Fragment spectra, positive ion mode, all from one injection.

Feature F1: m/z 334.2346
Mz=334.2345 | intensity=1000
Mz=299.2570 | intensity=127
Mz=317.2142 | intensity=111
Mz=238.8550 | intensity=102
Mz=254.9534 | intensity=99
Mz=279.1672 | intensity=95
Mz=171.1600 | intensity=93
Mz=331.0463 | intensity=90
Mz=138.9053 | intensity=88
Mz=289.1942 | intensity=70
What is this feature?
Ion formula C18H33NNaO3+; adduct and structure open. Another ion of the same compound would help confirm this. Elutes at 5.6 min.

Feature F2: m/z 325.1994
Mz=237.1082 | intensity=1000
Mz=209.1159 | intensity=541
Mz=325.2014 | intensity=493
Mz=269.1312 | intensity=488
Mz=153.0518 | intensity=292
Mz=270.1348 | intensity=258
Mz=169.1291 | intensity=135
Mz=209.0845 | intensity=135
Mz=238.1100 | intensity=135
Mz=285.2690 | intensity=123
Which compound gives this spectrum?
Tentative composition C18H29O5+. A better scan would help confirm this. Much of the strong signal is not assigned to this ion. Elutes at 5.6 min.

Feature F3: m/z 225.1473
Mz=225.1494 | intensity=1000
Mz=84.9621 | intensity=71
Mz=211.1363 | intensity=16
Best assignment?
Tentative composition C13H21O3+. A better scan would help confirm this. Elutes at 5.7 min.

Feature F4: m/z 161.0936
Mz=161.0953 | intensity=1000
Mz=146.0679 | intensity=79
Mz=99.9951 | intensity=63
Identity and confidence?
Tentative composition C11H13O+. May be an in-source fragment. Elutes at 5.7 min.

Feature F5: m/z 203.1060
Mz=161.0975 | intensity=1000 | ann=C11H13O+ (loss of C2H2O)
Mz=203.1086 | intensity=431 | ann=C13H15O2+ (precursor)
Mz=100.0782 | intensity=209
Mz=156.1013 | intensity=175
Mz=132.0983 | intensity=154
Mz=162.0955 | intensity=151
Mz=131.0512 | intensity=111
What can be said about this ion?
C13H15O2+; most likely C13H16O3 as [M+H-H2O]+. No structure assigned. A better scan would help confirm this. Elutes at 5.7 min.
Possible structures for C13H14O2 [M+H]+ (probability): CC(=O)c1ccc2c(c1)C=CC(C)(C)O2, p=0.17; octadecanoyl-[ACP], C=C(C)C1Cc2cc(C(C)=O)ccc2O1, p=0.04; other, p=0.79

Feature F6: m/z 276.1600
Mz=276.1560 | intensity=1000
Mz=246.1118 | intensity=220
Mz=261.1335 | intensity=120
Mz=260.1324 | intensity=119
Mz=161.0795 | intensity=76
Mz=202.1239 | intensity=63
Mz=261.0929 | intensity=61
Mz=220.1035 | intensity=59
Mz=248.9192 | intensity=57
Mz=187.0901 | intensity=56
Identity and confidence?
Tentative composition C16H22NO3+. Another ion of the same compound would help confirm this. Elutes at 5.7 min.

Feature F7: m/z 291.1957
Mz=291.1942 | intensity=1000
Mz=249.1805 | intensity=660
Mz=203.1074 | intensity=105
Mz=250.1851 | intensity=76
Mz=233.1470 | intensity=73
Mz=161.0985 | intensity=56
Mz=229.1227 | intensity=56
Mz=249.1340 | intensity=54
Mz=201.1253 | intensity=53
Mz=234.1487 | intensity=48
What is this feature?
C18H27O3+; most likely C18H26O3 as [M+H]+. No structure assigned. Elutes at 5.7 min.

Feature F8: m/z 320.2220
Mz=166.0870 | intensity=1000 | ann=C9H12NO2+ (piece *NC(Cc1ccccc1)C(=O)O)
Mz=120.0819 | intensity=306 | ann=C8H10N+ phenylalanine immonium
Mz=320.2245 | intensity=255 | ann=C19H30NO3+ (precursor)
Mz=274.2155 | intensity=41 | ann=C18H28NO+ (loss of CH2O2)
Mz=112.0287 | intensity=35
Mz=86.0855 | intensity=32
Mz=250.1063 | intensity=28
Mz=167.0905 | intensity=27
Mz=131.0586 | intensity=22
Mz=318.2857 | intensity=20
What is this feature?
[M+H]+ of C19H29NO3, probably Phe-C10:0, CCCCCCCCCC(=O)NC(Cc1ccccc1)C(=O)O. Elutes at 5.7 min.
Possible structures for C19H29NO3 [M+H]+ (probability): Phe-C10:0, CCCCCCCCCC(=O)NC(Cc1ccccc1)C(=O)O, p=0.75; other, p=0.25

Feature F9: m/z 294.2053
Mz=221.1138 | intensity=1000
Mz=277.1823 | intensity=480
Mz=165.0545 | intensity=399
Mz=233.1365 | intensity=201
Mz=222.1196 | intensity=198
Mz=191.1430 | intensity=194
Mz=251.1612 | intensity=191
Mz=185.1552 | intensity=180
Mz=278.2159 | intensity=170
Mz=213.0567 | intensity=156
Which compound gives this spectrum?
C17H28NO3+; most likely C17H27NO3 as [M+H]+. No structure assigned. Much of the strong signal is not assigned to this ion. Elutes at 5.7 min.

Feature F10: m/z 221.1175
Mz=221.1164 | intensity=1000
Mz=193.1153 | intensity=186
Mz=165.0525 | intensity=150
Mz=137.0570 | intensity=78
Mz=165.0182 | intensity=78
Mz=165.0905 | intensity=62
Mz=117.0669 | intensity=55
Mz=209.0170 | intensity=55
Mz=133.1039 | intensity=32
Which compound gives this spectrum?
Tentative composition C13H17O3+. A better scan would help confirm this. Elutes at 5.7 min.

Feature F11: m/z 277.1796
Mz=277.1781 | intensity=1000 | ann=C17H25O3+ (precursor)
Mz=221.1151 | intensity=760 | ann=C13H17O3+ (loss of C4H8)
Mz=165.0543 | intensity=253 | ann=C9H9O3+
Mz=222.1150 | intensity=129
Mz=233.1290 | intensity=111
Mz=219.1146 | intensity=98
Mz=229.1258 | intensity=96
Mz=193.1229 | intensity=93 | ann=C12H17O2+ (loss of C5H8O)
Mz=137.0653 | intensity=87
Mz=250.1897 | intensity=77
Annotation?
Tentative composition C17H25O3+. A better scan would help confirm this. Elutes at 5.7 min.

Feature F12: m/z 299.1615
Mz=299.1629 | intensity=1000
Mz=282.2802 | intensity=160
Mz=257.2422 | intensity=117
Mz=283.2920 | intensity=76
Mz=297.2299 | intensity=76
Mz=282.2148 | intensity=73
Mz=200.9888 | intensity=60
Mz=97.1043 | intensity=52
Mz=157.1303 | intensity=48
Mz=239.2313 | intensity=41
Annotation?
Tentative composition C17H24NaO3+. Another ion of the same compound would help confirm this. Elutes at 5.7 min.

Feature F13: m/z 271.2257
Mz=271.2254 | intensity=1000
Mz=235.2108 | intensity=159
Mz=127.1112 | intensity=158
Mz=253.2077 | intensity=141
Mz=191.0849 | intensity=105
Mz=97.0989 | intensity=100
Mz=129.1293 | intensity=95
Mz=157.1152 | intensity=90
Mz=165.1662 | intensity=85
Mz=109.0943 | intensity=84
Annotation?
Tentative composition C16H31O3+. A better scan would help confirm this. Elutes at 5.9 min.

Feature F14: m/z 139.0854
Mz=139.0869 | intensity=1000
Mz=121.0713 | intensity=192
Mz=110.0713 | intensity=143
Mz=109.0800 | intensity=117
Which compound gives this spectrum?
Ion formula C7H11N2O+; adduct and structure open. A better scan would help confirm this. Elutes at 5.9 min.

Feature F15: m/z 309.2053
Mz=309.2047 | intensity=1000 | ann=C18H29O4+ (precursor)
Mz=221.1184 | intensity=709 | ann=C13H17O3+ (loss of C5H12O)
Mz=115.0397 | intensity=344 | ann=C5H7O3+
Mz=253.1402 | intensity=189 | ann=C14H21O4+ (loss of C4H8)
Mz=175.1081 | intensity=139
Mz=277.1791 | intensity=108 | ann=C17H25O3+ (loss of CH4O)
Mz=193.1239 | intensity=102 | ann=C12H17O2+
Mz=85.0309 | intensity=98
Mz=222.1202 | intensity=72
Mz=116.0421 | intensity=66
Identity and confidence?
Tentative composition C18H29O4+. Elutes at 5.9 min.

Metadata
Sample origin: Staphylococcus caprae
Mass spectrometer: maXis
Preparation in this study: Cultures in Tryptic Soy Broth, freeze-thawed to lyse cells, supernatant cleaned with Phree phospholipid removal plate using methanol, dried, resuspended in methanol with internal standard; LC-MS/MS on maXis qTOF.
Setting: healthy human skin isolate
Medium: Tryptic Soy Broth
Extract: methanol
Material: bacterial culture supernatant extract
Dataset: Staphylococcus healthy skin isolates
